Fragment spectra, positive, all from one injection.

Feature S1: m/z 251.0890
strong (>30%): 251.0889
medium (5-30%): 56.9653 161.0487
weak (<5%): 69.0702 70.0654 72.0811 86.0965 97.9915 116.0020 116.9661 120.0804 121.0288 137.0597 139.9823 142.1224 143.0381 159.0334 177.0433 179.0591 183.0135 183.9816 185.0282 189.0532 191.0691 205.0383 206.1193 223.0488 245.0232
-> Neutral losses: C2H4O2 to 191.0691. By mass alone: 120.0804 C8H10N+, 86.0965 C5H12N+, 72.0811 C4H10N+, 70.0654 C4H8N+, 69.0702 C5H9+. Possible markers: 86.0965 (leucine or isoleucine immonium). tR 1.3 min.

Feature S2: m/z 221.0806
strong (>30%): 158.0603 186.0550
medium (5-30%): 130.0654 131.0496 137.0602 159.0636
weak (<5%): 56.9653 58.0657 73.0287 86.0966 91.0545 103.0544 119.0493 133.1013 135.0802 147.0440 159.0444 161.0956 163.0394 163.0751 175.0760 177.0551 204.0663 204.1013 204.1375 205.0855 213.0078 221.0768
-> Ion formula C12H13O4+; adduct and structure open. This scan alone may not settle the call. Some main peaks are unassigned, so the spectrum may be mixed. tR 1.3 min.

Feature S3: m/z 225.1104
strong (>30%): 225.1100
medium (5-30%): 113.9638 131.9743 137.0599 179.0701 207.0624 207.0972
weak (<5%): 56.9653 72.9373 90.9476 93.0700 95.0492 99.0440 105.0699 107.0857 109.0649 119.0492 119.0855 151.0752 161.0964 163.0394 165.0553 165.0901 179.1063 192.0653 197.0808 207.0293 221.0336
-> Tentative composition C10H18NaO4+. This scan alone may not settle the call. tR 1.3 min.

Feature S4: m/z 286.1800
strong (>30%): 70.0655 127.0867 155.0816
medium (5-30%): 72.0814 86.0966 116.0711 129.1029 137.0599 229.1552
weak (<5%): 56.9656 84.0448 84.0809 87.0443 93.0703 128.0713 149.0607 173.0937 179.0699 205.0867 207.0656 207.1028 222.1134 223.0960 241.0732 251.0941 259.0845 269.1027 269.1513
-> By mass alone: 116.0711 C5H10NO2+, 86.0966 C5H12N+, 72.0814 C4H10N+, 70.0655 C4H8N+. Possible markers: 86.0966 (leucine or isoleucine immonium), 70.0655 (proline immonium). tR 1.3 min.

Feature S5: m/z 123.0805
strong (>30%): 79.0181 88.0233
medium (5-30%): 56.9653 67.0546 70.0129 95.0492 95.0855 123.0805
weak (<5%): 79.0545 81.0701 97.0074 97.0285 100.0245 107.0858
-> C8H11O+; most likely C8H10O as [M+H]+. No structure assigned. Some main peaks are unassigned, so the spectrum may be mixed. tR 1.3 min.

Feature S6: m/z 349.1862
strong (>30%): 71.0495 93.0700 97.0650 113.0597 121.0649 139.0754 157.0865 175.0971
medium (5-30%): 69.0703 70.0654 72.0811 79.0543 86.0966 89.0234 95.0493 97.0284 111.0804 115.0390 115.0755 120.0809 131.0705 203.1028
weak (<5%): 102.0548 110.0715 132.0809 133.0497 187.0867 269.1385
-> Candidate ion formulas, none certain: C17H25N4O4+ (score 0.22, explains 100%). By mass alone: 157.0865 C8H13O3+, 131.0705 C6H11O3+, 121.0649 C8H9O+, 120.0809 C8H10N+, 115.0755 C6H11O2+, 115.0390 C5H7O3+, 113.0597 C6H9O2+, 97.0650 C6H9O+, 95.0493 C6H7O+, 93.0700 C7H9+, 89.0234 C3H5O3+, 86.0966 C5H12N+, 79.0543 C6H7+, 72.0811 C4H10N+, 71.0495 C4H7O+, 70.0654 C4H8N+, 69.0703 C5H9+. Possible markers: 86.0966 (leucine or isoleucine immonium), 70.0654 (proline immonium). tR 1.4 min.

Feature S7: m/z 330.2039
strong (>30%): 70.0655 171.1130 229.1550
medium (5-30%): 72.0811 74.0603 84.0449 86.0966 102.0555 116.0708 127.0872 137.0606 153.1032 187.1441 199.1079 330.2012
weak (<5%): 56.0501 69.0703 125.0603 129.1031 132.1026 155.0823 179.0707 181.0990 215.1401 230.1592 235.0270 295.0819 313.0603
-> C15H28N3O5+; most likely C15H27N3O5 as [M+H]+. No structure assigned. Likely class: Carboxylic acids and derivatives. Confidence 0.97. tR 1.4 min.
Assigned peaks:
330.2012 precursor
229.1550 C11H21N2O3+
215.1401 C10H19N2O3+
199.1079 C9H15N2O3+
187.1441 C9H19N2O2+
171.1130 C8H15N2O2+
153.1032 C8H13N2O+
137.0606 C8H9O2+
127.0872 C6H11N2O+
116.0708 C5H10NO2+
102.0555 C4H8NO2+
86.0966 C5H12N+
84.0449 C4H6NO+
74.0603 C3H8NO+
72.0811 C4H10N+
70.0655 C4H8N+
Chance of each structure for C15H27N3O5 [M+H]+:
Thr-Ile-Pro, CCC(C)C(NC(=O)C(N)C(C)O)C(=O)N1CCCC1C(=O)O, p=0.18
Thr-Pro-Ile, CCC(C)C(NC(=O)C1CCCN1C(=O)C(N)C(C)O)C(=O)O, p=0.04
something else, p=0.78

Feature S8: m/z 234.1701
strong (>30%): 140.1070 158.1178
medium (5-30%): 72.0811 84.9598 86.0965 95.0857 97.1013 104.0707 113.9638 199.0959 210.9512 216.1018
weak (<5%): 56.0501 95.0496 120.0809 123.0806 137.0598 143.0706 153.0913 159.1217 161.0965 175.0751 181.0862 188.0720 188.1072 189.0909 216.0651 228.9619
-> C11H24NO4+; most likely C11H23NO4 as [M+H]+. No structure assigned. Confidence 0.82. tR 1.4 min.
Assigned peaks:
158.1178 C8H16NO2+ (loss of C3H8O2)
140.1070 C8H14NO+ (loss of C3H10O3)
120.0809 C8H10N+
104.0707 C4H10NO2+
97.1013 C7H13+
95.0857 C7H11+
86.0965 C5H12N+
72.0811 C4H10N+

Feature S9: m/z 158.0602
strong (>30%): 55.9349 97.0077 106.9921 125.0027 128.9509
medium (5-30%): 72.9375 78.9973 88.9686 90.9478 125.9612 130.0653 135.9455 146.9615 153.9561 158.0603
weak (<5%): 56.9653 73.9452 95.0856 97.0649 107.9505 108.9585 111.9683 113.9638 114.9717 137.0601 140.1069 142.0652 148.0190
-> Tentative composition C10H8NO+. Another ion of the same compound would help confirm this. Some main peaks are unassigned, so the spectrum may be mixed. tR 1.4 min.

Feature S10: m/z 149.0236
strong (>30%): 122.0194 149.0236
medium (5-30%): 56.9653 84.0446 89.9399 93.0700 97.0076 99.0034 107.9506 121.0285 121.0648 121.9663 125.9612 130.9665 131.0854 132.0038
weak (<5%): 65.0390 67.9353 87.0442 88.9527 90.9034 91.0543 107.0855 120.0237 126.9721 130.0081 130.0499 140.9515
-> Tentative composition C8H5O3+. This scan alone may not settle the call. tR 1.4 min.

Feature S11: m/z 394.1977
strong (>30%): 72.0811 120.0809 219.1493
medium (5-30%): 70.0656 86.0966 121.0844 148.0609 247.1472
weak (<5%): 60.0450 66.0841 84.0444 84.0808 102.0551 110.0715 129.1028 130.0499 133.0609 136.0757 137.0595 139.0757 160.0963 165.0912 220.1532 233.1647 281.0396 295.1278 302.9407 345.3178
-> C19H28N3O6+; most likely C19H27N3O6 as [M+H]+. No structure assigned. This scan alone may not settle the call. Confidence 0.89. tR 1.4 min.
Assigned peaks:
295.1278 C14H19N2O5+ (loss of C5H9NO)
219.1493 C13H19N2O+
148.0609 C5H10NO4+
130.0499 C5H8NO3+
120.0809 C8H10N+
102.0551 C4H8NO2+
86.0966 C5H12N+
72.0811 C4H10N+
70.0656 C4H8N+
Chance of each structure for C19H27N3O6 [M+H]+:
Phe-Val-Glu, CC(C)C(NC(=O)C(N)Cc1ccccc1)C(=O)NC(CCC(=O)O)C(=O)O, p=0.19
Val-Phe-Glu, CC(C)C(N)C(=O)NC(Cc1ccccc1)C(=O)NC(CCC(=O)O)C(=O)O, p=0.04
something else, p=0.77

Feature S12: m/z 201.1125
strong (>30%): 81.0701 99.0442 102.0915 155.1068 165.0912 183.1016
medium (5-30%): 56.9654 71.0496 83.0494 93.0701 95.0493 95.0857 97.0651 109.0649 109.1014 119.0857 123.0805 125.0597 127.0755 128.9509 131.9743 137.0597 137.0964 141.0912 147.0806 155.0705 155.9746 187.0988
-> C10H17O4+; most likely C10H16O4 as [M+H]+. No structure assigned. Confidence 0.88. tR 1.4 min.
Assigned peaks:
183.1016 C10H15O3+ (loss of H2O)
165.0912 C10H13O2+ (loss of 2 H2O)
155.1068 C9H15O2+ (loss of CH2O2)
155.0705 C8H11O3+ (loss of C2H6O)
147.0806 C10H11O+ (loss of 3 H2O)
141.0912 C8H13O2+ (loss of C2H4O2)
137.0964 C9H13O+ (loss of CH2O2 + H2O)
137.0597 C8H9O2+ (loss of C2H8O2)
127.0755 C7H11O2+ (loss of C3H6O2)
125.0597 C7H9O2+ (loss of C3H8O2)
123.0805 C8H11O+ (loss of C2H6O3)
119.0857 C9H11+ (loss of CH6O4)
109.1014 C8H13+ (loss of C2H4O4)
109.0649 C7H9O+ (loss of C3H8O3)
99.0442 C5H7O2+
97.0651 C6H9O+
95.0857 C7H11+
95.0493 C6H7O+
93.0701 C7H9+
83.0494 C5H7O+
81.0701 C6H9+
71.0496 C4H7O+
Chance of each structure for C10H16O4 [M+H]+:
6,9-dioxo-decanoic acid, CC(=O)CCC(=O)CCCCC(=O)O, p=0.31
something else, p=0.69

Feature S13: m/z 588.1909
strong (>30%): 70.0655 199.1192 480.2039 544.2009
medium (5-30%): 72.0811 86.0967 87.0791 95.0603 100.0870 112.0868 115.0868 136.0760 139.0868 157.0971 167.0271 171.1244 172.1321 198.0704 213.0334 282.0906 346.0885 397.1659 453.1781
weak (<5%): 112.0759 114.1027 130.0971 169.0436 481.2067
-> Neutral losses: CO2 to 544.2009. By mass alone: 139.0868 C7H11N2O+, 136.0760 C8H10NO+, 115.0868 C5H11N2O+, 112.0868 C5H10N3+, 100.0870 C4H10N3+, 95.0603 C5H7N2+, 86.0967 C5H12N+, 72.0811 C4H10N+, 70.0655 C4H8N+. Possible markers: 70.0655 (proline immonium). tR 1.4 min.

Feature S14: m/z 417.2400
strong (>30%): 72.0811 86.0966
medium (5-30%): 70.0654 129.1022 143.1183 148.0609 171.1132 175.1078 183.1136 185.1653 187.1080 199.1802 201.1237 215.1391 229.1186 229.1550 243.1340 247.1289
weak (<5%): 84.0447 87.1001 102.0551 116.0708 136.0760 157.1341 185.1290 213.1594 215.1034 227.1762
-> By mass alone: 143.1183 C7H15N2O+, 86.0966 C5H12N+, 72.0811 C4H10N+, 70.0654 C4H8N+. Possible markers: 86.0966 (leucine or isoleucine immonium), 70.0654 (proline immonium). tR 1.5 min.

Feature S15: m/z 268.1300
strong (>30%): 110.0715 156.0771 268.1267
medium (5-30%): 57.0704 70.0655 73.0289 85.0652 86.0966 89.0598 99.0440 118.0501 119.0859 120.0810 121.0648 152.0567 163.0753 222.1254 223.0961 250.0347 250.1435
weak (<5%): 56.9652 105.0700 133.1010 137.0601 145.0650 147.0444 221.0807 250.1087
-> C12H18N3O4+; most likely C12H17N3O4 as [M+H]+. No structure assigned. Likely class: Carboxylic acids and derivatives. Confidence 0.81. tR 1.5 min.
Assigned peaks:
268.1267 precursor
163.0753 C10H11O2+
156.0771 C6H10N3O2+
147.0444 C9H7O2+
145.0650 C10H9O+
137.0601 C8H9O2+
121.0648 C8H9O+
120.0810 C8H10N+
119.0859 C9H11+
118.0501 C4H8NO3+
110.0715 C5H8N3+
105.0700 C8H9+
99.0440 C5H7O2+
89.0598 C4H9O2+
86.0966 C5H12N+
85.0652 C5H9O+
73.0289 C3H5O2+
70.0655 C4H8N+
57.0704 C4H9+

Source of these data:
Source given for the study: environmental samples
Acquired on: Q Exactive
Preparation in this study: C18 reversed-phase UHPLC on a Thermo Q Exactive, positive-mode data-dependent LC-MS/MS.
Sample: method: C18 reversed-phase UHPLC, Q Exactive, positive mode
Project: EMP 500 Metabolomics
Tags: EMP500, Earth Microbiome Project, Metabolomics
